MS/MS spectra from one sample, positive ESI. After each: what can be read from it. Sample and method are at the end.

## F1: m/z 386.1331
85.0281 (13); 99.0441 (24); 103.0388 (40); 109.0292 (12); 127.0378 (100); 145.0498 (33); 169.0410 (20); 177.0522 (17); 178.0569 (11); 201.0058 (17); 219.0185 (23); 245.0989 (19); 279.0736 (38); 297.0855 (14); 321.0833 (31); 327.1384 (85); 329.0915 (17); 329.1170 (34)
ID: Low-mass fragments fit 103.0388 C4H7O3+, 85.0281 C4H5O2+. Retention 157 s.

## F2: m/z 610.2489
154.0488 (17) (C7H8NO3+); 159.0786 (3); 185.0935 (3); 188.0534 (2); 200.0883 (2); 210.0744 (15) (C10H12NO4+); 228.0852 (100) (C10H14NO5+); 229.0878 (14); 420.1998 (4) (C22H30NO7+); 430.1854 (32) (C23H28NO7+); 431.1898 (6); 448.1971 (77); 449.1986 (21); 450.2028 (4); 592.2386 (36) (C29H38NO12+); 593.2468 (12); 594.2463 (4); 610.2488 (44) (C29H40NO13+ (precursor))
ID: Likely formula C29H39NO13 ([M+H]+, ion C29H40NO13+). Retention 171 s.

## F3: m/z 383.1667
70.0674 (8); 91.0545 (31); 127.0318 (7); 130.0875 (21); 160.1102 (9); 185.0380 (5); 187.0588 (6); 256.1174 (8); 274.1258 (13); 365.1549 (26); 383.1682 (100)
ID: Losses from the precursor: H2O to 365.1549. Low-mass fragments fit 91.0545 C7H7+. Retention 180 s.

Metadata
Source given for the study: food metagenome
Instrument: maXis
Study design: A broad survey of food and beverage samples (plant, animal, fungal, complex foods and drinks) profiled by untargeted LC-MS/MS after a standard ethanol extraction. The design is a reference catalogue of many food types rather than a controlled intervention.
Extract: ethanol-water (19:1)
Material: Orange_raw
Food category: food_source_plant
Setting: solid material, frozen
Method: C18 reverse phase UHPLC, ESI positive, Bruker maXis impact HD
Dataset: GFOP - Food - Beverage - Data set 1
Tags: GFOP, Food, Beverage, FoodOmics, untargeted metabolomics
